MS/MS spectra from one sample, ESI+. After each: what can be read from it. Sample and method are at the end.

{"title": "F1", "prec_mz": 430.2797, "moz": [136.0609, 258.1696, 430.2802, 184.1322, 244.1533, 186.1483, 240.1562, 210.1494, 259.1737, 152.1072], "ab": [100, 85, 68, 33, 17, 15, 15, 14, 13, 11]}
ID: Likely formula C23H35N5O3 ([M+H]+, ion C23H36N5O3+). RT 312 s.
Annotated peaks: 136.0609 C5H6N5+ | 152.1072 C9H14NO+ | 184.1322 C10H18NO2+ | 186.1483 C10H20NO2+ | 210.1494 C12H20NO2+ | 240.1562 C11H20N4O2+• | 244.1533 C13H18N5+ | 258.1696 C14H20N5+ | 430.2802 precursor

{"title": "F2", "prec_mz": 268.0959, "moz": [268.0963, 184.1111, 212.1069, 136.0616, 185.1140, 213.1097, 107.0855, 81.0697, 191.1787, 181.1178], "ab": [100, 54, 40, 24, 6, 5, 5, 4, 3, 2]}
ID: Ion formula C16H14NO3+; adduct and structure open. Likely class: Coumarins and derivatives. RT 300 s.
Annotated peaks: 81.0697 C6H9+ | 184.1111 C13H14N+ (loss of C3O3) | 212.1069 C14H14NO+ (loss of C2O2) | 268.0963 precursor
Candidates for C16H15NO4 [M+H-H2O]+, with the chance of each: Coumarin 343, O=C(O)c1cc2cc3c4c(c2oc1=O)CCCN4CCC3 (0.30) | something else (0.70)

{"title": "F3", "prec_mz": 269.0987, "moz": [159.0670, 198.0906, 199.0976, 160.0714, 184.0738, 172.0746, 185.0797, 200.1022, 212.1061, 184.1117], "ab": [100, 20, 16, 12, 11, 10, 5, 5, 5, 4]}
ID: Best ion formula, uncertain: C16H14NO3+. What was isolated is the M+1 isotope of that ion. RT 310 s.

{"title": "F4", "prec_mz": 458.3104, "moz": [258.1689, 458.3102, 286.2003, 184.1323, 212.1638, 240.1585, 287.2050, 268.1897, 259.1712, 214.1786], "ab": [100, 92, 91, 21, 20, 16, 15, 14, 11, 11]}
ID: Candidate ion formulas, none certain: C24H44NO7+ (score 0.48, explains 91%). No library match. RT 324 s.

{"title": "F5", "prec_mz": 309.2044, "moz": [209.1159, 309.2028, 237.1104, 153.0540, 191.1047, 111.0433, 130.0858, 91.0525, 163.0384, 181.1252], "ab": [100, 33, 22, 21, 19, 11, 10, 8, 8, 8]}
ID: Best ion formula, uncertain: C18H29O4+. A better scan would help confirm this. RT 327 s.
Annotated peaks: 111.0433 C6H7O2+ | 153.0540 C8H9O3+ | 163.0384 C9H7O3+ | 191.1047 C12H15O2+ | 209.1159 C12H17O3+ | 237.1104 C13H17O4+ (loss of C5H12) | 309.2028 precursor

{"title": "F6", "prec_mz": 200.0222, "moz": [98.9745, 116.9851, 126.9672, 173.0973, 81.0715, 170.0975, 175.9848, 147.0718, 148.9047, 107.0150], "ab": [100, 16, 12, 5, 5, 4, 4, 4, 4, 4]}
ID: Likely inorganic or metal-containing ion. RT 327 s.

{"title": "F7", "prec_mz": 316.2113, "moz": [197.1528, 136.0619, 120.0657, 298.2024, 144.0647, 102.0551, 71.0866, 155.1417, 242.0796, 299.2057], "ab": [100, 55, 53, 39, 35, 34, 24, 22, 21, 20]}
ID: Likely 4-hydroxy-2-(3-oxododecanoylamino)butanoic acid, CCCCCCCCCC(=O)CC(=O)NC(CCO)C(=O)O (C16H29NO5, [M+H]+). RT 311 s.
Annotated peaks: 102.0551 C4H8NO2+ | 120.0657 C4H10NO3+ from *NC(CCO)C(=O)O | 144.0647 C6H10NO3+ | 155.1417 C10H19O+ from *C(=O)CCCCCCCCC | 197.1528 C12H21O2+ from *C(=O)CC(=O)CCCCCCCCC | 298.2024 C16H28NO4+ (loss of H2O)
Candidates for C16H29NO5 [M+H]+, with the chance of each: 4-hydroxy-2-(3-oxododecanoylamino)butanoic acid, CCCCCCCCCC(=O)CC(=O)NC(CCO)C(=O)O (0.87) | 2-(2,3-dioxododecylamino)-4-hydroxybutanoic acid, CCCCCCCCCC(=O)C(=O)CNC(CCO)C(=O)O (0.03) | something else (0.10)

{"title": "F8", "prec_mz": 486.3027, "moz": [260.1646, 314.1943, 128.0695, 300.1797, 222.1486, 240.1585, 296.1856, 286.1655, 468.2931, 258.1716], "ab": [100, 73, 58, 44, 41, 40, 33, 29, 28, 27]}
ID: Precursor loses H2O to 468.2931. No formula scored well. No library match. RT 310 s.

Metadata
Source: Pseudomonas aeruginosa
MS platform: impact
This injection: time: 72 h; setting: static 24-well plate, 37 C; medium: Soothill artificial sputum medium; porcine gastric mucin % w/v: 0.5; strain: PAO1
Data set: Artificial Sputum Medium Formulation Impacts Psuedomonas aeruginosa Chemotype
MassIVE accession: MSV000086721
